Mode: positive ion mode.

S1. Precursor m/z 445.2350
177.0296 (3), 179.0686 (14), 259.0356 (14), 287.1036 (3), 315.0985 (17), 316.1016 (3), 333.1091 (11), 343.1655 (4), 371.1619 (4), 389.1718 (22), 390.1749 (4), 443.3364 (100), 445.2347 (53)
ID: Ion formula probably C20H39NaO7P+. RT 7.5 min.

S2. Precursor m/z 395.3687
95.0847 (19, C7H11+), 107.0868 (43, C8H11+), 109.1018 (34, C8H13+), 119.0851 (19, C9H11+), 121.1008 (27, C9H13+), 131.0853 (48, C10H11+), 133.1012 (34, C10H13+), 145.1008 (100, C11H13+), 147.1192 (79), 157.1029 (28, C12H13+), 159.1191 (83), 160.1217 (20), 163.1431 (19), 173.1296 (32), 177.1650 (19, C13H21+), 187.1496 (28, C14H19+), 255.2109 (28, C19H27+), 395.3667 (56, precursor)
ID: Ion formula probably C29H47+. Likely class: Steroids and steroid derivatives. RT 7.8 min.
Candidates, with the chance of each: Ikshusterol, CCC(CCC(C)C1CCC2C3C(O)C=C4CC(O)CCC4(C)C3CCC12C)C(C)C as [M+H-2H2O]+ (0.19) | Stigmast-4-ene-3,6-diol, CCC(CCC(C)C1CCC2C3CC(O)C4=CC(O)CCC4(C)C3CCC12C)C(C)C as [M+H-2H2O]+ (0.04) | CCC(CCC(C)C1CCC2C3C=CC4=CC=CCC4(C)C3CCC12C)C(C)C as [M+H]+ (0.04) | something else (0.73)

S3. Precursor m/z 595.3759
89.0595 (3), 102.0665 (1), 121.0647 (2, C8H9O+), 133.0872 (4), 149.0957 (1), 165.0924 (1, C10H13O2+), 166.0915 (1), 177.1119 (2), 247.2095 (2), 261.2239 (1, C18H29O+), 407.2050 (1, C20H32NaO7+), 451.2327 (1, C22H36NaO8+), 495.2606 (1, C24H40NaO9+), 509.2771 (1, C25H42NaO9+ loss of C6H14), 592.3506 (7), 592.8536 (5), 593.3545 (3), 595.3770 (100, precursor)
ID: Ion formula probably C31H56NaO9+. This ion alone may not settle the call. RT 7.1 min.

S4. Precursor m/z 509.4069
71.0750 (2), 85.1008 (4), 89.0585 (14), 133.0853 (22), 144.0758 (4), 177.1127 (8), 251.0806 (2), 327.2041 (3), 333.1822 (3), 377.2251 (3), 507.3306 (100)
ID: Ion formula C27H57O8+; adduct and structure open. A better scan would help confirm this. Much of the strong signal is not assigned to this ion. RT 7.3 min.

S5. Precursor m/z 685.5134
89.0593 (21, C4H9O2+), 133.0858 (34, C6H13O3+), 134.0890 (4), 177.1124 (15, C8H17O4+), 183.2109 (7, C13H27+), 221.1421 (5), 315.0975 (5), 337.1096 (3), 355.2844 (6, C21H39O4+), 389.1656 (9, C14H29O12+), 445.2341 (100, C18H37O12+), 446.2365 (23), 472.3011 (5), 619.4376 (7, C33H63O10+ loss of C2H10O2), 682.4539 (4), 682.9130 (4), 683.4189 (10), 683.9141 (5)
ID: Likely formula C35H72O12 ([M+H]+, ion C35H73O12+). A better scan would help confirm this. RT 7.5 min.
Candidates for C35H72O12 [M+H]+, with the chance of each: CCCCCCCCCCCCCOCCOCCOCCOCCOCCOCCOCCOCCOCCOCCOCCO (0.30) | CC(C)CCCCCCCCCCOCCOCCOCCOCCOCCOCCOCCOCCOCCOCCOCCO (0.03) | something else (0.67)

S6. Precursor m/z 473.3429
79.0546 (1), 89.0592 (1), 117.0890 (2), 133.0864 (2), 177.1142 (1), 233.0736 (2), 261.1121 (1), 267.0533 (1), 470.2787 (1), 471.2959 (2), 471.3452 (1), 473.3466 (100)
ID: Ion formula probably C24H50NaO7+. A better scan would help confirm this. RT 7.4 min.

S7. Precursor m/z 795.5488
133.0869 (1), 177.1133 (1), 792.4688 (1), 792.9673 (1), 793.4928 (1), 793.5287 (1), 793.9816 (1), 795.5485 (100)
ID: Ion formula probably C39H80NaO14+. This ion alone may not settle the call. RT 7.3 min.

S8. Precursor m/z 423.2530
134.9846 (11, C3H4O4P+), 152.9955 (46, C3H6O5P+), 162.9800 (34, C4H4O5P+), 180.9906 (100, C4H6O6P+), 181.9939 (4), 199.0013 (16), 237.0537 (5, C8H14O6P+)
ID: [M+H]+ of C20H39O7P; best candidate, uncertain: dibutyl 2-dibutoxyphosphorylbutanedioate, CCCCOC(=O)CC(C(=O)OCCCC)P(=O)(OCCCC)OCCCC. A better scan would help confirm this. RT 7.5 min.
Candidates for C20H39O7P [M+H]+, with the chance of each: dibutyl 2-dibutoxyphosphorylbutanedioate, CCCCOC(=O)CC(C(=O)OCCCC)P(=O)(OCCCC)OCCCC (0.57) | something else (0.43)

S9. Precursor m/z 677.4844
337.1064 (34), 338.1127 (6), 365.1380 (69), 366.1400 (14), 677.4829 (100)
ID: Ion formula probably C34H70NaO11+. This ion alone may not settle the call. RT 8.0 min.

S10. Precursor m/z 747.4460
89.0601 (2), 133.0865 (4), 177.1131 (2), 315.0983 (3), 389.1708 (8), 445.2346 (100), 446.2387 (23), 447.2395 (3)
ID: Formula candidates: C38H68O12P+ (100% of fragment height). RT 7.5 min.

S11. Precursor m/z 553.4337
85.0998 (9, C6H13+), 89.0599 (46, C4H9O2+), 99.1160 (6, C7H15+), 113.1339 (9, C8H17+), 117.0898 (6, C6H13O2+), 133.0860 (100, C6H13O3+), 177.1131 (28, C8H17O4+), 178.1199 (5), 183.2123 (6, C13H27+), 221.1405 (11, C10H21O5+), 233.0784 (7), 327.2038 (8, C14H31O8+), 371.2190 (8), 384.2628 (5), 504.3324 (6), 550.3779 (6), 551.3544 (69), 551.8417 (6)
ID: Likely formula C29H60O9 ([M+H]+, ion C29H61O9+). Likely class: Organooxygen compounds. A better scan would help confirm this. RT 7.4 min.
Candidates for C29H60O9 [M+H]+, with the chance of each: CCCCCCCCCCCCCOCCOCCOCCOCCOCCOCCOCCOCCO (0.19) | something else (0.81)

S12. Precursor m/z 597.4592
85.1023 (7, C6H13+), 89.0602 (44, C4H9O2+), 99.1160 (10, C7H15+), 113.1335 (7, C8H17+), 133.0850 (100, C6H13O3+), 149.0611 (12, C9H9O2+), 163.0744 (17, C10H11O2+), 177.1131 (44, C8H17O4+), 233.0808 (24), 271.2669 (7), 371.2330 (8), 381.0944 (35), 407.0609 (11), 479.1700 (18), 594.3571 (9), 595.2746 (8), 595.3735 (81), 595.8583 (19)
ID: Likely formula C31H64O10 ([M+H]+, ion C31H65O10+). Likely class: Organooxygen compounds. A better scan would help confirm this. RT 7.3 min.
Candidates for C31H64O10 [M+H]+, with the chance of each: CCCCCCCCCCCCCOCCOCCOCCOCCOCCOCCOCCOCCOCCO (0.23) | CC(C)CCCCCCCCCCOCCOCCOCCOCCOCCOCCOCCOCCOCCO (0.04) | CCCCCCCCCCC(C)COCCOCCOCCOCCOCCOCCOCCOCCOCCO (0.03) | something else (0.70)

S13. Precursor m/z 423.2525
89.0598 (4), 133.0851 (4, C6H13O3+), 134.9842 (10, C3H4O4P+), 152.9952 (54, C3H6O5P+), 162.9796 (37, C4H4O5P+), 180.9905 (100, C4H6O6P+), 181.9938 (5), 199.0007 (16), 237.0527 (5, C8H14O6P+)
ID: Ion formula probably C20H40O7P+. A better scan would help confirm this. RT 7.6 min.
Candidates for C20H39O7P [M+H]+, with the chance of each: dibutyl 2-dibutoxyphosphorylbutanedioate, CCCCOC(=O)CC(C(=O)OCCCC)P(=O)(OCCCC)OCCCC (0.33) | something else (0.67)

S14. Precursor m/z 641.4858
89.0598 (6, C4H9O2+), 133.0862 (11, C6H13O3+), 177.1128 (5, C8H17O4+), 183.2098 (2), 325.2005 (100, C18H29O5+), 326.2046 (15), 327.2060 (3), 337.1060 (70), 338.1091 (14)
ID: Ion formula probably C33H69O11+. A better scan would help confirm this. RT 7.4 min.

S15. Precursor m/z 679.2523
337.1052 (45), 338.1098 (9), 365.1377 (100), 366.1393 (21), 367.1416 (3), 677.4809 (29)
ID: Formula candidates: C40H39O10+ (80% of fragment height). RT 7.9 min.

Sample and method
Sample origin: Homo sapiens
Instrument: maXis
Preparation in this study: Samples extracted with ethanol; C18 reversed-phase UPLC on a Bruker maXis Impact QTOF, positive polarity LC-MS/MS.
Material: skin swab
Method: C18 RP-UPLC maXis Impact positive mode
Clinical group: healthy late preterm infant
Keywords: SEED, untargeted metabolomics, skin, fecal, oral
